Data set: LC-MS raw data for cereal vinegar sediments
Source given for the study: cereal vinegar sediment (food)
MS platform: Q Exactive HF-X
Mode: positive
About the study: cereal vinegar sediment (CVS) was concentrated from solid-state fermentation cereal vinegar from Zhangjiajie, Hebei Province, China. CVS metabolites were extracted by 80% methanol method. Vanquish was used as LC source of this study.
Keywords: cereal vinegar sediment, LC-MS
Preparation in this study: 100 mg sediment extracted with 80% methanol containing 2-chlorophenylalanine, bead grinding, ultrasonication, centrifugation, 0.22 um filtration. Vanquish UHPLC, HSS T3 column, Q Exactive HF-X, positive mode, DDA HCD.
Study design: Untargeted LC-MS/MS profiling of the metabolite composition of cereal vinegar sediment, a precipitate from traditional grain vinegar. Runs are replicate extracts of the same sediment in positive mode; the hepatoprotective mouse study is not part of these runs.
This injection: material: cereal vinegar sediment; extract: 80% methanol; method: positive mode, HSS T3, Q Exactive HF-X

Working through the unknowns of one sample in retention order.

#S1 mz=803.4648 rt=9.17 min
211.1449 100 C11H19N2O2+
183.1498 92 C10H19N2O+
70.0660 76 C4H8N+
86.0972 29 C5H12N+
310.2138 26 C16H28N3O3+
507.2919 22
297.1568 19 C13H21N4O4+
315.1672 16
329.1832 15
525.3041 15 C24H41N6O7+
497.3077 14
400.2586 13
72.0817 12 C4H10N+
479.2944 12 C18H39N8O7+
216.0988 11 C8H14N3O4+
367.2339 11 C17H35O8+
198.0876 10 C8H12N3O3+
116.0716 10 C5H10NO2+
383.2289 9 C17H35O9+
301.1898 9 C14H21N8+
454.2655 8
238.1218 7
Result: Ion formula probably C39H63N8O10+. Estimated probability 0.56.

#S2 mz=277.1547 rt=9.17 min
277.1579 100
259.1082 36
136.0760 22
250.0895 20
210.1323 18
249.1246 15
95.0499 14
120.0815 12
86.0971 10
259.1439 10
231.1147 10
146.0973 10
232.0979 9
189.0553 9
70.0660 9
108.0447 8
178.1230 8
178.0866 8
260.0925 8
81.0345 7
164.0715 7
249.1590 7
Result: Neutral losses: C2H4 to 249.1246, C2H7N to 232.0979, C2H6O to 231.1147. Low-mass fragments fit 146.0973 C10H12N+, 136.0760 C8H10NO+, 120.0815 C8H10N+, 108.0447 C6H6NO+, 95.0499 C6H7O+, 86.0971 C5H12N+, 70.0660 C4H8N+. Often a marker: 136.0760 (tyrosine immonium), 120.0815 (phenylalanine immonium), 86.0971 (leucine or isoleucine immonium); isomers are possible.

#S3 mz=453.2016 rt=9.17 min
86.0972 100 C5H12N+
116.0711 71 C5H10NO2+
70.0659 13 C4H8N+
197.1289 10 C10H17N2O2+
225.1241 7 C11H17N2O3+
209.0928 6 C10H13N2O3+
181.0978 6 C9H13N2O2+
229.1555 4
Result: Ion formula probably C25H29N2O6+. Another ion of the same compound would help confirm this. Estimated probability 0.62.

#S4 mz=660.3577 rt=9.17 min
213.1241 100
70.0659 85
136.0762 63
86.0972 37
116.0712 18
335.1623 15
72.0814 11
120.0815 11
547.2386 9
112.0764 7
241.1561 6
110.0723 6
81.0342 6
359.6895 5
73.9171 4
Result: Low-mass fragments fit 136.0762 C8H10NO+, 120.0815 C8H10N+, 116.0712 C5H10NO2+, 112.0764 C6H10NO+, 110.0723 C5H8N3+, 86.0972 C5H12N+, 81.0342 C5H5O+, 72.0814 C4H10N+, 70.0659 C4H8N+. Often a marker: 136.0762 (tyrosine immonium), 86.0972 (leucine or isoleucine immonium), 70.0659 (proline immonium); isomers are possible. Ranked ion formulas (unconfirmed): C31H51N5NaO9+ (94% of fragment height).

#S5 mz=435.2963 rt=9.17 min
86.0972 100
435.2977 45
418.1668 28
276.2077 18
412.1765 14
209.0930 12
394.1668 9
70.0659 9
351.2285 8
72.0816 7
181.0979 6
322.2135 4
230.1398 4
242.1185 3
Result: Low-mass fragments fit 86.0972 C5H12N+, 72.0816 C4H10N+, 70.0659 C4H8N+. Often a marker: 86.0972 (leucine or isoleucine immonium); isomers are possible. Ranked ion formulas (unconfirmed): C23H39N4O4+ (65% of fragment height).

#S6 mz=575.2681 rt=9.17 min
86.0972 100 C5H12N+
70.0659 57 C4H8N+
263.1398 23 C14H19N2O3+
177.0549 20 C10H9O3+
186.0770 12 C8H12NO4+
116.0711 11 C5H10NO2+
120.0816 9 C8H10N+
156.0776 8 C6H10N3O2+
87.0560 8 C3H7N2O+
188.0916 8
362.1674 7
344.1630 7
72.0813 7 C4H10N+
81.0342 7 C5H5O+
557.1909 6
95.0494 6 C6H7O+
69.0708 6 C5H9+
247.1314 6 C13H20NaO3+
349.1194 5
180.0311 5
87.1006 5
458.2379 5 C20H37NNaO9+
Result: Ion formula probably C26H40N4NaO9+. Another ion of the same compound would help confirm this. Estimated probability 0.57.

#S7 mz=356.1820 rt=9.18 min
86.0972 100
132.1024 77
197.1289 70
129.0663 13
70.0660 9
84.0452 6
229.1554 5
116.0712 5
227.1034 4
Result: Low-mass fragments fit 132.1024 C6H14NO2+, 129.0663 C5H9N2O2+, 86.0972 C5H12N+, 84.0452 C4H6NO+, 70.0660 C4H8N+. Often a marker: 86.0972 (leucine or isoleucine immonium); isomers are possible. Ranked ion formulas (unconfirmed): C16H26N3O6+ (94% of fragment height).

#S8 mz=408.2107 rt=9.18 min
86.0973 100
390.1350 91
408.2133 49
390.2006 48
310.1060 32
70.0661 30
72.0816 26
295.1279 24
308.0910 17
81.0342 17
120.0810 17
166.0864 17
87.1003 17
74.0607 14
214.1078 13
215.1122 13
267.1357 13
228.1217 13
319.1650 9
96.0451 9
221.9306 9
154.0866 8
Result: Low-mass fragments fit 154.0866 C8H12NO2+, 120.0810 C8H10N+, 96.0451 C5H6NO+, 86.0973 C5H12N+, 81.0342 C5H5O+, 74.0607 C3H8NO+, 72.0816 C4H10N+. Often a marker: 120.0810 (phenylalanine immonium), 86.0973 (leucine or isoleucine immonium); isomers are possible.

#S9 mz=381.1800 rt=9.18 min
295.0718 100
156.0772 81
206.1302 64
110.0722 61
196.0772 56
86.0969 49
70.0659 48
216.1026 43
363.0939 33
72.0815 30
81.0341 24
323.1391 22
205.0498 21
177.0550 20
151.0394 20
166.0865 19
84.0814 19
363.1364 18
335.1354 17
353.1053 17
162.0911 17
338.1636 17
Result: Low-mass fragments fit 156.0772 C6H10N3O2+, 110.0722 C5H8N3+, 86.0969 C5H12N+, 84.0814 C5H10N+, 81.0341 C5H5O+, 72.0815 C4H10N+, 70.0659 C4H8N+. Often a marker: 110.0722 (histidine immonium), 86.0969 (leucine or isoleucine immonium), 84.0814 (lysine or pipecolate immonium); isomers are possible. Ranked ion formulas (unconfirmed): C14H29N4O6S+ (85% of fragment height).

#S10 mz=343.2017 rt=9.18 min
343.2024 100 C20H27N2O3+ (precursor)
86.0972 39 C5H12N+
70.0659 14 C4H8N+
315.1593 13
181.0500 11
257.1121 8
81.0340 7 C5H5O+
258.1342 6
269.1499 5
72.0815 5 C4H10N+
182.1176 4 C10H16NO2+
184.0609 4
228.1022 4 C14H14NO2+
109.0287 4 C6H5O2+
132.0809 4 C9H10N+
194.0810 4
158.0966 4 C11H12N+
247.1077 4
325.1168 4
95.0495 4 C6H7O+
128.1070 3 C7H14NO+
189.1235 3 C8H17N2O3+
Result: Ion formula probably C20H27N2O3+. Estimated probability 0.56.

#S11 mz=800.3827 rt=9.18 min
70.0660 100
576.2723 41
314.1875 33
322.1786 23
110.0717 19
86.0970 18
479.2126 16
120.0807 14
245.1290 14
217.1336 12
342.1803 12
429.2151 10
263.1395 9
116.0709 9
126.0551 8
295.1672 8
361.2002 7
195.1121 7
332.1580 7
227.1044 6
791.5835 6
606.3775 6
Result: Low-mass fragments fit 126.0551 C6H8NO2+, 116.0709 C5H10NO2+, 110.0717 C5H8N3+, 86.0970 C5H12N+. Often a marker: 110.0717 (histidine immonium), 86.0970 (leucine or isoleucine immonium); isomers are possible.

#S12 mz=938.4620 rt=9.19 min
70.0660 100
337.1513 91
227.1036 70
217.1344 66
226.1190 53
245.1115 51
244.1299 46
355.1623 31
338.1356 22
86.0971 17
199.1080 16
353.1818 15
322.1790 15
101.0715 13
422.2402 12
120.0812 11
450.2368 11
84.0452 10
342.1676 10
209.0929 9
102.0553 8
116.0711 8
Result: Low-mass fragments fit 120.0812 C8H10N+, 116.0711 C5H10NO2+, 102.0553 C4H8NO2+, 101.0715 C4H9N2O+, 86.0971 C5H12N+, 84.0452 C4H6NO+. Often a marker: 86.0971 (leucine or isoleucine immonium); isomers are possible.

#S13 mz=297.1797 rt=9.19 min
177.1029 100 C10H13N2O+
159.0923 72 C10H11N2+
86.0973 72 C5H12N+
237.1242 62 C12H17N2O3+ loss of C3H8O
105.0706 59 C8H9+
138.0919 49 C8H12NO+
197.1288 43 C10H17N2O2+
265.0858 38
166.0499 32 C8H8NO3+
180.1020 25 C10H14NO2+
166.1231 24 C10H16NO+
241.0857 23
180.1387 23 C11H18NO+
195.1129 21 C10H15N2O2+
269.1004 20
279.1362 20
166.0865 19 C9H12NO2+
269.1514 19 C13H21N2O4+ loss of C2H4
225.1239 18 C11H17N2O3+ loss of C4H8O
252.1239 17 C13H18NO4+ loss of C2H7N
256.2634 17
237.0918 16
Result: Ion formula probably C15H25N2O4+. A better scan would help confirm this. Estimated probability 0.62.

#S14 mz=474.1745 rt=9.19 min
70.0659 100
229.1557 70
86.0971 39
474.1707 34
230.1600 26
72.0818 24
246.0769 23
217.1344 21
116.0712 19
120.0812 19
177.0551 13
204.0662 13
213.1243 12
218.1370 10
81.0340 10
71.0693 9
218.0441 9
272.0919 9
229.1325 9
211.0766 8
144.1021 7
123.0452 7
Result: Low-mass fragments fit 144.1021 C7H14NO2+, 120.0812 C8H10N+, 116.0712 C5H10NO2+, 86.0971 C5H12N+, 81.0340 C5H5O+, 70.0659 C4H8N+. Often a marker: 120.0812 (phenylalanine immonium), 86.0971 (leucine or isoleucine immonium), 70.0659 (proline immonium); isomers are possible.

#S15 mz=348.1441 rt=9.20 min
154.0868 100 C8H12NO2+
155.0903 81
302.1608 11
120.0814 10 C8H10N+
348.1466 8 C18H22NO6+ (precursor)
121.0849 4
70.0658 3
126.0917 3
Result: Ion formula probably C18H22NO6+. A better scan would help confirm this. Estimated probability 0.80.
Candidates for C18H21NO6 [M+H]+, with the chance of each: Evoxine, COc1c2ccoc2nc2c(OC)c(OCC(O)C(C)(C)O)ccc12, p=0.17; something else, p=0.83
